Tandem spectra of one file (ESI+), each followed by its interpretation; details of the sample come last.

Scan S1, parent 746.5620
strong (>30%): 89.0602 [C4H9O2+] 133.0860 [C6H13O3+]
medium (5-30%): 85.1017 [C6H13+] 87.0446 [C4H7O2+] 117.0912 [C6H13O2+] 177.1120 [C8H17O4+] 221.1381 [C10H21O5+] 227.2003 [C14H27O2+] 649.4490 650.4532 746.5641 [C37H80NO13+ precursor]
weak (<5%): 90.0635 97.1016 [C7H13+] 111.1171 [C8H15+] 131.0704 [C6H11O3+] 134.0893 729.5372 [C37H77O13+ (loss of NH3)]
What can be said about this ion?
Tentatively CCCCCCCCCCCCCOCCOCCOCCOCCOCCOCCOCCOCCOCCOCCOCCOCCO or a related isomer (C37H76O13, [M+NH4]+). (p = 0.50). Observed at 5.4 min.
Candidates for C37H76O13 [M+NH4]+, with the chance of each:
  0.37 CCCCCCCCCCCCCOCCOCCOCCOCCOCCOCCOCCOCCOCCOCCOCCOCCO
  0.04 CC(C)CCCCCCCCCCOCCOCCOCCOCCOCCOCCOCCOCCOCCOCCOCCOCCO
  0.59 none of these

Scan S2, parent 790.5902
strong (>30%): 89.0602 [C4H9O2+] 133.0860 [C6H13O3+]
medium (5-30%): 85.1017 [C6H13+] 87.0446 [C4H7O2+] 117.0912 [C6H13O2+] 177.1120 [C8H17O4+] 693.4751 790.5883 [C39H84NO14+ precursor]
weak (<5%): 90.0635 111.1171 [C8H15+] 131.0703 [C6H11O3+] 134.0893 221.1379 [C10H21O5+] 227.2004 [C14H27O2+]
Which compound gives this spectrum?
Ion C39H84NO14+, likely [M+NH4]+ of C39H80O14; structure open. (p = 0.83). Observed at 5.4 min.
Candidates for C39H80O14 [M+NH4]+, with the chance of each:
  0.45 CCCCCCCCCCCCCOCCOCCOCCOCCOCCOCCOCCOCCOCCOCCOCCOCCOCCO
  0.05 CC(C)CCCCCCCCCCOCCOCCOCCOCCOCCOCCOCCOCCOCCOCCOCCOCCOCCO
  0.50 none of these

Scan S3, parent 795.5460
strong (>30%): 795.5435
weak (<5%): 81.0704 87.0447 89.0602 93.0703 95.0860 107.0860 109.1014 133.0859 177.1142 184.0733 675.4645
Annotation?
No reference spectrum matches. No formula scored well. Fragments with one fitting formula: 109.1014 C8H13+, 107.0860 C8H11+, 95.0860 C7H11+, 93.0703 C7H9+, 89.0602 C4H9O2+, 87.0447 C4H7O2+, 81.0704 C6H9+. Observed at 5.5 min.

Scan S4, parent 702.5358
strong (>30%): 89.0602 [C4H9O2+] 133.0860 [C6H13O3+]
medium (5-30%): 85.1017 [C6H13+] 87.0446 [C4H7O2+] 111.1172 [C8H15+] 117.0912 [C6H13O2+] 134.0892 149.0232 [C8H5O3+] 177.1120 [C8H17O4+] 221.1382 [C10H21O5+] 605.4232 606.4270 685.5097 [C35H73O12+ (loss of NH3)] 702.5367 [C35H76NO12+ precursor]
weak (<5%): 90.0635 99.1172 [C7H15+] 193.0494 [C10H9O4+] 315.2892 [C19H39O3+]
Best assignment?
Ion C35H76NO12+, likely [M+NH4]+ of C35H72O12; structure open. (p = 0.78). Observed at 5.5 min.
Candidates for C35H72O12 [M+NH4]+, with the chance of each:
  0.47 CCCCCCCCCCCCCOCCOCCOCCOCCOCCOCCOCCOCCOCCOCCOCCO
  0.04 CC(C)CCCCCCCCCCOCCOCCOCCOCCOCCOCCOCCOCCOCCOCCOCCO
  0.49 none of these

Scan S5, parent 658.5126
strong (>30%): 89.0602 [C4H9O2+] 133.0860 [C6H13O3+]
medium (5-30%): 85.1017 [C6H13+] 87.0446 [C4H7O2+] 117.0912 [C6H13O2+] 177.1121 [C8H17O4+] 221.1381 [C10H21O5+] 641.4836 [C33H69O11+ (loss of NH3)]
weak (<5%): 111.1171 [C8H15+] 134.0893 658.5113 [C33H72NO11+ precursor]
Identity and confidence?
Tentatively C13-Alcohol-10-ethoxylate, CCCCCCCCCCCCCOCCOCCOCCOCCOCCOCCOCCOCCOCCOCCO or a related isomer (C33H68O11, [M+NH4]+). (p = 0.52). Observed at 5.5 min.
Candidates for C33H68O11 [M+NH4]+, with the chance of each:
  0.41 C13-Alcohol-10-ethoxylate, CCCCCCCCCCCCCOCCOCCOCCOCCOCCOCCOCCOCCOCCOCCO
  0.05 CC(C)CCCCCCCCCCOCCOCCOCCOCCOCCOCCOCCOCCOCCOCCO
  0.54 none of these

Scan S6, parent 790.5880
strong (>30%): 89.0602 [C4H9O2+] 133.0860 [C6H13O3+]
medium (5-30%): 85.1017 [C6H13+] 87.0446 [C4H7O2+] 117.0912 [C6H13O2+] 177.1120 [C8H17O4+]
weak (<5%): 90.0635 131.0703 [C6H11O3+] 134.0892 183.2106 [C13H27+] 221.1382 [C10H21O5+] 790.5889 [C39H84NO14+ precursor]
Annotation?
Ion C39H84NO14+, likely [M+NH4]+ of C39H80O14; structure open. (p = 0.84). Observed at 5.5 min.
Candidates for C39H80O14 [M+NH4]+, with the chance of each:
  0.45 CCCCCCCCCCCCCOCCOCCOCCOCCOCCOCCOCCOCCOCCOCCOCCOCCOCCO
  0.05 CC(C)CCCCCCCCCCOCCOCCOCCOCCOCCOCCOCCOCCOCCOCCOCCOCCOCCO
  0.50 none of these

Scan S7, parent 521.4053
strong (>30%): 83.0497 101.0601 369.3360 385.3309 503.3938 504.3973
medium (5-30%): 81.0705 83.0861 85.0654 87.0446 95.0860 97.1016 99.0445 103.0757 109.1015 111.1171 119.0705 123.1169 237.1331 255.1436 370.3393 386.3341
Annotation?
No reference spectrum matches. Ranked ion formulas (unconfirmed): C28H57O8+ 0.88. Top candidate: [M+H]+ of C28H56O8. Assuming C28H57O8+: assigned ions: 503.3938 C28H55O7+, 385.3309 C23H45O4+, 369.3360 C23H45O3+, 255.1436 C10H23O7+, 237.1331 C10H21O6+, 123.1169 C9H15+, 119.0705 C5H11O3+, 111.1171 C8H15+, 109.1015 C8H13+, 103.0757 C5H11O2+, 101.0601 C5H9O2+, 99.0445 C5H7O2+, 97.1016 C7H13+, 95.0860 C7H11+, 87.0446 C4H7O2+, 85.0654 C5H9O+, 83.0861 C6H11+, 83.0497 C5H7O+, 81.0705 C6H9+. Observed at 5.6 min.

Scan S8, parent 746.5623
strong (>30%): 89.0602 [C4H9O2+] 133.0860 [C6H13O3+]
medium (5-30%): 85.1017 [C6H13+] 87.0446 [C4H7O2+] 117.0912 [C6H13O2+] 177.1120 [C8H17O4+]
weak (<5%): 90.0635 134.0893 221.1383 [C10H21O5+]
What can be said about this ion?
Tentatively CCCCCCCCCCCCCOCCOCCOCCOCCOCCOCCOCCOCCOCCOCCOCCOCCO or a related isomer (C37H76O13, [M+NH4]+). (p = 0.51). Observed at 5.6 min.
Candidates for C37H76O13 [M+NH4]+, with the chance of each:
  0.37 CCCCCCCCCCCCCOCCOCCOCCOCCOCCOCCOCCOCCOCCOCCOCCOCCO
  0.04 CC(C)CCCCCCCCCCOCCOCCOCCOCCOCCOCCOCCOCCOCCOCCOCCOCCO
  0.59 none of these

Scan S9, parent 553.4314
strong (>30%): 89.0602 [C4H9O2+] 133.0860 [C6H13O3+] 255.2316 [C16H31O2+]
medium (5-30%): 85.1017 [C6H13+] 177.1120 [C8H17O4+] 327.2012 [C14H31O8+] 509.4050 [C27H57O8+ (loss of C2H4O)]
weak (<5%): 87.0445 [C4H7O2+] 90.0635 256.2350
Identity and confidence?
Ion C29H61O9+, likely [M+H]+ of C29H60O9; structure open. (p = 0.88). Observed at 5.6 min.
Candidates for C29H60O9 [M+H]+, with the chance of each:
  0.28 CCCCCCCCCCCCCOCCOCCOCCOCCOCCOCCOCCOCCO
  0.72 none of these

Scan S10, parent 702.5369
strong (>30%): 89.0602 [C4H9O2+] 133.0860 [C6H13O3+]
medium (5-30%): 85.1017 [C6H13+] 87.0446 [C4H7O2+] 117.0912 [C6H13O2+] 177.1121 [C8H17O4+]
weak (<5%): 90.0635 97.1016 [C7H13+] 134.0893 221.1378 [C10H21O5+] 271.2630 [C17H35O2+]
Annotation?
Ion C35H76NO12+, likely [M+NH4]+ of C35H72O12; structure open. (p = 0.79). Observed at 5.7 min.
Candidates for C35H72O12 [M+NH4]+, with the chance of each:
  0.47 CCCCCCCCCCCCCOCCOCCOCCOCCOCCOCCOCCOCCOCCOCCOCCO
  0.04 CC(C)CCCCCCCCCCOCCOCCOCCOCCOCCOCCOCCOCCOCCOCCOCCO
  0.49 none of these

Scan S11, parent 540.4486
strong (>30%): 89.0602 133.0859
medium (5-30%): 81.0704 [C6H9+] 83.0861 [C6H11+] 85.1017 [C6H13+] 87.0446 [C4H7O2+] 95.0860 [C7H11+] 97.1016 [C7H13+] 111.0444 [C6H7O2+] 117.0912 [C6H13O2+] 134.0893 177.1120 327.2009 [C14H31O8+] 340.3212 523.4207 [C28H59O8+ (loss of NH3)]
weak (<5%): 90.0634 101.0601 [C5H9O2+] 109.1014 [C8H13+] 203.0910 [C9H15O5+] 209.1171 [C12H17O3+] 283.1747 [C12H27O7+] 524.4246
What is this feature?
Tentatively CCCCCCCCCCCCCCOCCOCCOCCOCCOCCOCCOCCO or a related isomer (C28H58O8, [M+NH4]+). (p = 0.52). Observed at 5.7 min.
Candidates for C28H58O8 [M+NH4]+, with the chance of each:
  0.52 CCCCCCCCCCCCCCOCCOCCOCCOCCOCCOCCOCCO
  0.48 none of these

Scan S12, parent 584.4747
strong (>30%): 89.0602 [C4H9O2+] 133.0860 [C6H13O3+]
medium (5-30%): 85.1017 [C6H13+] 87.0446 [C4H7O2+] 117.0912 [C6H13O2+] 134.0893 177.1121 [C8H17O4+] 371.2273 [C16H35O9+] 567.4465 [C30H63O9+ (loss of NH3)]
weak (<5%): 90.0634 97.1016 [C7H13+] 221.1381 [C10H21O5+] 568.4503
Best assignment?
Tentatively CCCCCCCCCCCCCCOCCOCCOCCOCCOCCOCCOCCOCCO or a related isomer (C30H62O9, [M+NH4]+). Likely class: Organooxygen compounds. (p = 0.64). Observed at 5.7 min.
Candidates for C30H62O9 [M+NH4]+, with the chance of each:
  0.64 CCCCCCCCCCCCCCOCCOCCOCCOCCOCCOCCOCCOCCO
  0.36 none of these

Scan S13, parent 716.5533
strong (>30%): 89.0602 [C4H9O2+] 133.0860 [C6H13O3+]
medium (5-30%): 85.1017 [C6H13+] 87.0446 [C4H7O2+] 117.0912 [C6H13O2+] 158.1176 [C8H16NO2+] 177.1120 [C8H17O4+] 221.1379 [C10H21O5+] 283.2628 [C18H35O2+]
weak (<5%): 90.0636 131.0704 [C6H11O3+] 134.0892 716.5564 [C36H78NO12+ precursor]
What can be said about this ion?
Tentatively CCCCCCCCCCCCCCOCCOCCOCCOCCOCCOCCOCCOCCOCCOCCOCCO or a related isomer (C36H74O12, [M+NH4]+). (p = 0.68). Observed at 5.7 min.
Candidates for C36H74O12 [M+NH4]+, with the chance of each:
  0.68 CCCCCCCCCCCCCCOCCOCCOCCOCCOCCOCCOCCOCCOCCOCCOCCO
  0.32 none of these

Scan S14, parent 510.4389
strong (>30%): 89.0602 133.0860
medium (5-30%): 85.1017 [C6H13+] 87.0446 [C4H7O2+] 90.0635 134.0893 177.1121 255.2315 [C16H31O2+] 283.1748 [C12H27O7+] 465.3781 [C25H53O7+ (loss of C2H7N)] 466.3818 510.4368 [C27H60NO7+ precursor]
weak (<5%): 97.1016 [C7H13+] 284.1783
Best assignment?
Ion C27H60NO7+, likely [M+NH4]+ of C27H56O7; structure open. This scan alone may not settle the call. (p = 0.77). Observed at 5.7 min.
Candidates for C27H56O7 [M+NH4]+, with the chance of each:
  0.36 CCCCCCCCCCCCCCCOCCOCCOCCOCCOCCOCCO
  0.64 none of these

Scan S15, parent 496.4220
strong (>30%): 89.0602 133.0859
medium (5-30%): 85.1017 [C6H13+] 90.0636 134.0893 177.1120 283.1748 [C12H27O7+] 479.3938 [C26H55O7+ (loss of NH3)] 480.3979
weak (<5%): 97.1016 [C7H13+] 239.1485 [C10H23O6+]
Best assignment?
Ion C26H58NO7+, likely [M+NH4]+ of C26H54O7; structure open. This scan alone may not settle the call. (p = 0.81). Observed at 5.7 min.
Candidates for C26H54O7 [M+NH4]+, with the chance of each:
  0.28 3,6,9,12,15,18-Hexaoxadotriacontan-1-ol, CCCCCCCCCCCCCCOCCOCCOCCOCCOCCOCCO
  0.05 CCCCCCCCCCCCC(C)OCCOCCOCCOCCOCCOCCO (in silico)
  0.67 none of these

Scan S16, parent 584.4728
strong (>30%): 89.0602 [C4H9O2+] 133.0860 [C6H13O3+]
medium (5-30%): 85.1017 [C6H13+] 97.1016 [C7H13+] 117.0912 [C6H13O2+] 177.1120 [C8H17O4+] 285.2783 [C18H37O2+] 371.2274 [C16H35O9+] 567.4462 [C30H63O9+ (loss of NH3)]
weak (<5%): 87.0445 [C4H7O2+] 90.0635 134.0893
Identity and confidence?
Tentatively CCCCCCCCCCCCCCOCCOCCOCCOCCOCCOCCOCCOCCO or a related isomer (C30H62O9, [M+NH4]+). (p = 0.65). Observed at 5.8 min.
Candidates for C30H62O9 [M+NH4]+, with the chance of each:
  0.65 CCCCCCCCCCCCCCOCCOCCOCCOCCOCCOCCOCCOCCO
  0.35 none of these

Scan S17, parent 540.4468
strong (>30%): 89.0602 133.0859
medium (5-30%): 85.1017 [C6H13+] 97.1016 [C7H13+] 177.1120 285.2786 [C18H37O2+] 327.2009 [C14H31O8+] 523.4198 [C28H59O8+ (loss of NH3)]
weak (<5%): 90.0634 117.0911 [C6H13O2+] 134.0893 524.4232
Best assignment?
Tentatively CCCCCCCCCCCCCCOCCOCCOCCOCCOCCOCCOCCO or a related isomer (C28H58O8, [M+NH4]+). (p = 0.53). Observed at 5.8 min.
Candidates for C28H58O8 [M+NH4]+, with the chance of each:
  0.53 CCCCCCCCCCCCCCOCCOCCOCCOCCOCCOCCOCCO
  0.47 none of these

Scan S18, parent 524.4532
strong (>30%): 89.0602 133.0860
medium (5-30%): 85.1017 [C6H13+] 87.0446 [C4H7O2+] 97.1017 [C7H13+] 177.1120 283.1750 [C12H27O7+] 285.2786 [C18H37O2+] 327.2011 479.3941 [C26H55O7+ (loss of C2H7N)] 480.3979 509.4049 524.4530 [C28H62NO7+ precursor]
weak (<5%): 83.0861 [C6H11+] 90.0635 117.0912 [C6H13O2+] 134.0893
What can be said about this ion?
Tentatively CCCCCCCCCCCCCCCCOCCOCCOCCOCCOCCOCCO or a related isomer (C28H58O7, [M+NH4]+). (p = 0.50). Observed at 5.8 min.
Candidates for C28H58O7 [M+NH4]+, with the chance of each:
  0.50 CCCCCCCCCCCCCCCCOCCOCCOCCOCCOCCOCCO
  0.50 none of these

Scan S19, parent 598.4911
strong (>30%): 89.0602 133.0860
medium (5-30%): 85.1017 [C6H13+] 87.0445 [C4H7O2+] 117.0912 [C6H13O2+] 177.1120 211.2420 [C15H31+] 371.2271 [C16H35O9+] 581.4620 [C31H65O9+ (loss of NH3)]
weak (<5%): 90.0635 97.1016 [C7H13+] 134.0893 221.1380
Which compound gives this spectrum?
Tentatively CCCCCCCCCCCCCCCOCCOCCOCCOCCOCCOCCOCCOCCO or a related isomer (C31H64O9, [M+NH4]+). (p = 0.67). Observed at 5.8 min.
Candidates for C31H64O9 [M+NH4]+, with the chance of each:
  0.67 CCCCCCCCCCCCCCCOCCOCCOCCOCCOCCOCCOCCOCCO
  0.33 none of these

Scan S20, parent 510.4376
strong (>30%): 89.0602 133.0860 283.1748 [C12H27O7+]
medium (5-30%): 85.1017 [C6H13+] 177.1121 284.1781 493.4098 [C27H57O7+ (loss of NH3)]
weak (<5%): 90.0634 134.0893 195.1226 [C8H19O5+] 239.1488 [C10H23O6+] 494.4127
Identity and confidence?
Tentatively CCCCCCCCCCCCCCCOCCOCCOCCOCCOCCOCCO or a related isomer (C27H56O7, [M+NH4]+). (p = 0.51). Observed at 5.8 min.
Candidates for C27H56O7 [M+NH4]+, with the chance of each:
  0.51 CCCCCCCCCCCCCCCOCCOCCOCCOCCOCCOCCO
  0.49 none of these

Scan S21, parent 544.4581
strong (>30%): 201.1483 [C11H21O3+] 227.1276 [C12H19O4+] 337.2737 463.3787 [C29H51O4+ (loss of C2H11NO2)]
medium (5-30%): 81.0704 [C6H9+] 83.0862 [C6H11+] 89.0604 95.0860 [C7H11+] 97.1016 [C7H13+] 107.0858 [C8H11+] 109.1014 [C8H13+] 111.0444 [C6H7O2+] 121.1015 [C9H13+] 125.0978 127.1120 [C8H15O+] 189.1150 [C12H15NO+•] 202.1520 245.1377 [C12H21O5+] 338.2768 339.2887 [C21H39O3+] 464.3812 509.3831
Which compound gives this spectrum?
Ion formula probably C31H62NO6+. (p = 0.67). Observed at 5.9 min.

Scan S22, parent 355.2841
strong (>30%): 81.0705 [C6H9+] 83.0861 [C6H11+] 95.0860 [C7H11+] 97.1017 [C7H13+] 109.1015 [C8H13+] 121.1013 [C9H13+] 123.1170 [C9H15+] 245.2263 [C18H29+] 263.2367 [C18H31O+ (loss of C3H8O3)] 337.2734 [C21H37O3+ (loss of H2O)] 355.2842 [C21H39O4+ precursor]
medium (5-30%): 93.0704 [C7H9+] 107.0859 [C8H11+] 119.0858 [C9H11+] 133.1012 [C10H13+] 135.1169 [C10H15+] 147.1168 [C11H15+] 149.1324 [C11H17+] 161.1324 [C12H17+] 163.1481 [C12H19+] 175.1481 [C13H19+] 264.2401
Best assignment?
Ion C21H39O4+, likely [M+H]+ of C21H38O4; structure open. (p = 0.96). Observed at 5.9 min.

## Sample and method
Listed for the study as a whole: Homo sapiens, environmental samples
Mass spectrometer: Orbitrap (Q-Exactive)
Study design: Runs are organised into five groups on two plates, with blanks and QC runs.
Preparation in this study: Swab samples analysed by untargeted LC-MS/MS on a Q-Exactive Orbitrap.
Material: swab
Accession: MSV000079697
